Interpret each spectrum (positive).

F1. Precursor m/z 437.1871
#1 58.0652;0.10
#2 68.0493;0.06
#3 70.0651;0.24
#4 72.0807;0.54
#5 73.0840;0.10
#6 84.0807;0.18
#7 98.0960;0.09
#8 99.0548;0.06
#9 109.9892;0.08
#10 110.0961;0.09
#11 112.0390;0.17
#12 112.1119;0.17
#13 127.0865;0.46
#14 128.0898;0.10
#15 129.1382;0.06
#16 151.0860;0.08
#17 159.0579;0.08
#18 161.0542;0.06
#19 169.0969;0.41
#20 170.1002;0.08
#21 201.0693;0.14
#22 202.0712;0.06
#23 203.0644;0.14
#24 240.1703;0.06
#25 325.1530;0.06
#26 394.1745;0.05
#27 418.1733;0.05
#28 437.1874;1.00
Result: Fragments with one fitting formula: 169.0969 C8H13N2O2+, 151.0860 C8H11N2O+, 129.1382 C7H17N2+, 127.0865 C6H11N2O+, 112.1119 C7H14N+, 112.0390 C5H6NO2+, 110.0961 C7H12N+, 99.0548 C4H7N2O+, 98.0960 C6H12N+, 84.0807 C5H10N+, 72.0807 C4H10N+, 70.0651 C4H8N+, 68.0493 C4H6N+, 58.0652 C3H8N+. Possible markers: 84.0807 (lysine or pipecolate immonium), 70.0651 (proline immonium). No formula scored well. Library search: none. Observed at 72 s.

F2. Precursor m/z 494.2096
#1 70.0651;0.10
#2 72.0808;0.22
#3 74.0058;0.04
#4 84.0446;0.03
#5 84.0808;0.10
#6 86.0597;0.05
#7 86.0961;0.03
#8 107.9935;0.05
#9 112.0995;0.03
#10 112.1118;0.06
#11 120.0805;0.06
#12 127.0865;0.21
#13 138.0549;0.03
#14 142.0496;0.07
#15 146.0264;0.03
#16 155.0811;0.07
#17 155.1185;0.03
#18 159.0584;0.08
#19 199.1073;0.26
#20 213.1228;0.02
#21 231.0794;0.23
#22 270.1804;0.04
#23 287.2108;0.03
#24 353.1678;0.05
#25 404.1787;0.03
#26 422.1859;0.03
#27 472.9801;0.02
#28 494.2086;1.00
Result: Fragments with one fitting formula: 155.0811 C7H11N2O2+, 142.0496 C6H8NO3+, 138.0549 C7H8NO2+, 127.0865 C6H11N2O+, 120.0805 C8H10N+, 112.1118 C7H14N+, 86.0961 C5H12N+, 86.0597 C4H8NO+, 84.0808 C5H10N+, 84.0446 C4H6NO+, 72.0808 C4H10N+, 70.0651 C4H8N+. Possible markers: 120.0805 (phenylalanine immonium), 84.0808 (lysine or pipecolate immonium), 70.0651 (proline immonium). Tentative formulas, best first: C27H32N3O4S+ 0.42. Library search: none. Observed at 73 s.

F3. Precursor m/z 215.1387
#1 55.0180;0.06 C3H3O+
#2 55.0544;0.09 C4H7+
#3 56.0496;0.07 C3H6N+
#4 69.0699;0.04
#5 70.0651;0.70 C4H8N+
#6 72.0807;0.24 C4H10N+
#7 84.0806;0.11 C5H10N+
#8 86.0600;0.09 C4H8NO+
#9 86.0961;0.04
#10 98.0967;0.03
#11 100.0393;0.06 C4H6NO2+
#12 100.0755;0.09 C5H10NO+
#13 114.0550;0.12 C5H8NO2+
#14 116.0705;0.74 C5H10NO2+
#15 123.0804;0.03
#16 124.0754;0.10 C7H10NO+
#17 125.0709;0.20 C6H9N2O+
#18 126.0911;0.03
#19 133.1008;0.03
#20 169.0608;0.23
#21 170.0809;0.09 C8H12NO3+
#22 198.0758;1.00
#23 198.1121;0.82 C10H16NO3+
#24 215.1394;0.22 precursor
Result: Ion C10H19N2O3+, likely [M+H]+ of C10H18N2O3; structure open. Likely class: Carboxylic acids and derivatives. Observed at 78 s.
Structure candidates for C10H18N2O3 [M+H]+, most likely first: 1-(5-aminopentanoyl)pyrrolidine-2-carboxylic acid, NCCCCC(=O)N1CCCC1C(=O)O (in silico) (0.19); other (0.81)

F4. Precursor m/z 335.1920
#1 56.0497;0.03
#2 60.0445;1.00 C2H6NO+
#3 70.0650;0.17 C4H8N+
#4 72.0808;0.05 C4H10N+
#5 84.0806;0.06 C5H10N+
#6 86.0599;0.15 C4H8NO+
#7 86.0963;0.08 C5H12N+
#8 87.0996;0.04
#9 90.0549;0.10 C3H8NO2+
#10 104.0527;0.04
#11 110.0706;0.05 C5H8N3+
#12 113.0707;0.03
#13 114.0547;0.09 C5H8NO2+
#14 131.0816;0.06 C5H11N2O2+
#15 141.0647;0.03
#16 159.0762;0.04 C6H11N2O3+
#17 173.1274;0.04 C8H17N2O2+
#18 177.0869;0.68 C6H13N2O4+
#19 187.0704;0.06 C7H11N2O4+
#20 201.0865;0.20 C8H13N2O4+
#21 226.1170;0.04
#22 254.1134;0.04 C11H16N3O4+
#23 260.1183;0.04
#24 272.1232;0.38 C11H18N3O5+
#25 290.1364;0.04
Result: Ion C13H27N4O6+, likely [M+NH4]+ of C13H23N3O6; structure open. Observed at 79 s.

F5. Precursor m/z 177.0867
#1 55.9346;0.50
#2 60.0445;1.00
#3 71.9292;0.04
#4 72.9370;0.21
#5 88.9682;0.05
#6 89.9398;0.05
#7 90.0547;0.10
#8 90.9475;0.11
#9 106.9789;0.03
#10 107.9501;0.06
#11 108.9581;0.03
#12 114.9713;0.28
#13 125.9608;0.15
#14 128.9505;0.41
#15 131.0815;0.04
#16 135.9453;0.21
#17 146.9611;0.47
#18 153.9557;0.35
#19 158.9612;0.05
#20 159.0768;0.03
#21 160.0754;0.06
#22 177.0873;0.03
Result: The ion is C6H13N2O4+. Possibly formed in the source. Much of the strong signal is not assigned to this ion. Observed at 80 s.

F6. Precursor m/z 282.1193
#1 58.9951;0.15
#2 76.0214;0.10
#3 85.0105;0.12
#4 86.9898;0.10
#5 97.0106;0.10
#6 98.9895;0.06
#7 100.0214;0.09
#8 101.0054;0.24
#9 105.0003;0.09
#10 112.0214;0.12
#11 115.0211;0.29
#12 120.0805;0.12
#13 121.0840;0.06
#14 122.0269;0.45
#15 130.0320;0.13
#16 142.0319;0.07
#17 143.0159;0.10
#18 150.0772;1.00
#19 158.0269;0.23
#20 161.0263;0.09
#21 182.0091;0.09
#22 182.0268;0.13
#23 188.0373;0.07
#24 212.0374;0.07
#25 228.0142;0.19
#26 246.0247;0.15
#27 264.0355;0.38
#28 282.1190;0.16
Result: The ion is C11H16N5O4+. This scan alone may not settle the call. Much of the strong signal is not assigned to this ion. Observed at 80 s.

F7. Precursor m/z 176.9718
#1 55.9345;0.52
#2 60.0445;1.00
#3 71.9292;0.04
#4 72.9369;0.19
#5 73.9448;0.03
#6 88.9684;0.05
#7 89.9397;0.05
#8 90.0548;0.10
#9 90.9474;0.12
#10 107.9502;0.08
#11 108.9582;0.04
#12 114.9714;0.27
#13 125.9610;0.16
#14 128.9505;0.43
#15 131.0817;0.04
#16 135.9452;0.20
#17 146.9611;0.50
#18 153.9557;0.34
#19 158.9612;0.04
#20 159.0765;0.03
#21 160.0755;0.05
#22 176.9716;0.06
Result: Likely inorganic or metal-containing ion. Observed at 80 s.

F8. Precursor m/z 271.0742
#1 70.0650;0.03
#2 94.0648;0.03
#3 122.0234;0.10 C6H4NO2+
#4 122.0597;0.05 C7H8NO+
#5 124.0754;0.04
#6 127.0389;0.07 C6H7O3+
#7 134.0599;0.52 C8H8NO+
#8 138.0182;0.04
#9 140.0704;0.05 C7H10NO2+
#10 149.0708;0.15 C8H9N2O+
#11 150.0547;0.22 C8H8NO2+
#12 152.0704;1.00 C8H10NO2+
#13 163.0860;0.06 C9H11N2O+
#14 164.0701;0.03
#15 166.0730;0.05
#16 173.0707;0.05 C10H9N2O+
#17 175.0863;0.16 C10H11N2O+
#18 176.0943;0.27 C10H12N2O+•
#19 219.0763;0.20 C11H11N2O3+
#20 220.0840;0.04
#21 227.0843;0.18 C10H15N2O2S+
#22 237.0865;0.09 C11H13N2O4+
#23 254.0288;0.04
#24 271.0741;0.62 precursor
Result: [M+H]+ of C11H14N2O4S; best candidate, uncertain: Cc1ncc(CO)c(C2NC(C(=O)O)CS2)c1O. Likely class: Carboxylic acids and derivatives. Observed at 81 s.
Structure candidates for C11H14N2O4S [M+H]+, most likely first: Cc1ncc(CO)c(C2NC(C(=O)O)CS2)c1O (0.55); Cc1ncc(CO)c(C=NC(CS)C(=O)O)c1O (in silico) (0.07); other (0.38)

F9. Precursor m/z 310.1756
#1 68.0496;0.04
#2 70.0650;1.00 C4H8N+
#3 84.0442;0.03
#4 84.0806;0.04
#5 98.0599;0.17 C5H8NO+
#6 112.0393;0.04
#7 116.0705;0.13 C5H10NO2+
#8 121.0280;0.09 C7H5O2+
#9 123.0440;0.04
#10 126.0552;0.11 C6H8NO2+
#11 132.0474;0.04
#12 136.0756;0.06 C8H10NO+
#13 167.0335;0.06 C8H7O4+
#14 195.1128;0.08 C10H15N2O2+
#15 197.0447;0.03
#16 213.1231;0.41 C10H17N2O3+
#17 274.0911;0.11
#18 310.1750;0.36 precursor
Result: Likely Pro-Pro-Pro, O=C(O)C1CCCN1C(=O)C1CCCN1C(=O)C1CCCN1 or a close isomer (C15H23N3O4, [M+H]+). Likely class: Polypeptides. Observed at 81 s.
Structure candidates for C15H23N3O4 [M+H]+, most likely first: Pro-Pro-Pro, O=C(O)C1CCCN1C(=O)C1CCCN1C(=O)C1CCCN1 (0.77); other (0.23)

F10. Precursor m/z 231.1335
#1 72.0808;0.05 C4H10N+
#2 84.0806;0.80 C5H10N+
#3 86.0961;0.03
#4 97.0285;0.03
#5 114.0660;0.39
#6 126.0912;1.00 C7H12NO+
#7 128.1067;0.03
#8 129.1019;0.03
#9 189.1231;0.07 C8H17N2O3+
#10 213.1226;0.05 C10H17N2O3+
#11 231.1311;0.05 precursor
Result: Likely N,N'-Diacetyl-lysine, CC(=O)NCCCCC(NC(C)=O)C(=O)O (C10H18N2O4, [M+H]+). Observed at 86 s.
Structure candidates for C10H18N2O4 [M+H]+, most likely first: N,N'-Diacetyl-lysine, CC(=O)NCCCCC(NC(C)=O)C(=O)O (0.77); other (0.23)

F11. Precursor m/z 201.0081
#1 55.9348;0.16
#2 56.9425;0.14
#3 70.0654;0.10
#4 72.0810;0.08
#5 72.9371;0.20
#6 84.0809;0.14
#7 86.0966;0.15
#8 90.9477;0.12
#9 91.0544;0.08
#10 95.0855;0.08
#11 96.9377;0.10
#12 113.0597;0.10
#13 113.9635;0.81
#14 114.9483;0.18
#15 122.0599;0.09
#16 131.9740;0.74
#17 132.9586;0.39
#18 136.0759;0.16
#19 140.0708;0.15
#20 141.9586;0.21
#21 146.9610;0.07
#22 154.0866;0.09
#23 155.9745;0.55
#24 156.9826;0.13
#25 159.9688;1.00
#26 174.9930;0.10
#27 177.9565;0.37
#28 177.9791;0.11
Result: Likely inorganic or metal-containing ion. Observed at 87 s.

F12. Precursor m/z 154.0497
#1 55.9345;0.06
#2 68.0496;0.01 C4H6N+
#3 72.9369;0.02
#4 80.0493;0.03 C5H6N+
#5 84.0442;0.02 C4H6NO+
#6 84.0804;0.02
#7 90.9477;0.02
#8 98.0598;0.02 C5H8NO+
#9 107.9502;0.02
#10 108.0442;0.02 C6H6NO+
#11 108.0807;0.02
#12 110.0600;0.04 C6H8NO+
#13 112.0396;0.02 C5H6NO2+
#14 112.0501;0.04
#15 125.9606;0.03
#16 126.0547;0.13 C6H8NO2+
#17 135.9452;0.03
#18 136.0395;0.02 C7H6NO2+
#19 136.0758;0.03
#20 154.0497;1.00 precursor
Result: Ion C7H8NO3+, likely [M+H]+ of C7H7NO3; structure open. Observed at 87 s.
Structure candidates for C7H7NO3 [M+H]+, most likely first: 5-hydroxy-6-methylpyridine-3-carboxylic acid, Cc1ncc(C(=O)O)cc1O (0.10); other (0.90)

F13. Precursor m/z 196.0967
#1 70.0652;0.06 C4H8N+
#2 71.0491;0.18 C4H7O+
#3 80.0494;0.04
#4 89.0595;0.39 C4H9O2+
#5 90.0634;0.07
#6 107.0703;0.04
#7 108.0117;0.07
#8 119.0492;0.14 C8H7O+
#9 122.0603;0.03
#10 126.0218;1.00
#11 131.9748;0.05
#12 133.0863;0.06
#13 136.0755;0.44 C8H10NO+
#14 137.0597;0.24 C8H9O2+
#15 147.0440;0.04
#16 150.0545;0.04
#17 168.1014;0.14 C9H14NO2+
#18 179.0696;0.10 C10H11O3+
#19 196.0969;0.18 precursor
Result: Best ion formula, uncertain: C10H14NO3+. Observed at 90 s.

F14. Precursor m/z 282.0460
#1 58.9951;0.21 C2H3S+
#2 72.0807;0.20 C4H10N+
#3 76.0215;0.19 C2H6NS+
#4 85.0105;0.23 C4H5S+
#5 86.9897;0.17 C3H3OS+
#6 97.0105;0.23 C5H5S+
#7 98.9898;0.11 C4H3OS+
#8 100.0211;0.16 C4H6NS+
#9 101.0054;0.37 C4H5OS+
#10 105.0003;0.20 C3H5O2S+
#11 112.0213;0.21 C5H6NS+
#12 115.0211;0.64 C5H7OS+
#13 120.0810;0.13 C8H10N+
#14 122.0269;0.98 C3H8NO2S+
#15 130.0319;0.26 C5H8NOS+
#16 136.0618;0.16
#17 136.0753;0.21 C8H10NO+
#18 143.0160;0.23 C6H7O2S+
#19 150.0773;1.00
#20 158.0269;0.44 C6H8NO2S+
#21 161.0259;0.20 C6H9O3S+
#22 182.0090;0.16 C8H8NS2+
#23 182.0266;0.21 C8H8NO2S+
#24 188.0374;0.13 C7H10NO3S+
#25 228.0141;0.30 C9H10NO2S2+
#26 246.0245;0.28 C9H12NO3S2+
#27 264.0352;0.68 C9H14NO4S2+
#28 282.0453;0.38 precursor
Result: Best ion formula, uncertain: C9H16NO5S2+. Observed at 92 s.

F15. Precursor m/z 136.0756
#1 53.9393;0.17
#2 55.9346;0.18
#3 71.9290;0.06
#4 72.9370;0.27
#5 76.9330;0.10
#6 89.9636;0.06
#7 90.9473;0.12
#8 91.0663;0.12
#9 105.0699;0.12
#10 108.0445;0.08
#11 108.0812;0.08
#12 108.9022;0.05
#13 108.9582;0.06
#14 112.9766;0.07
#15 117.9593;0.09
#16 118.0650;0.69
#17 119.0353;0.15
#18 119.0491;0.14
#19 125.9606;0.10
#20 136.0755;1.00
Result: The ion is C8H10NO+. Observed at 93 s.

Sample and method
Organism or sample type: Mus musculus
MS platform: Q Exactive
Sample metadata: material: cecum; extract: 70% methanol
Study: BAAT knockout mouse metabolome
Accession: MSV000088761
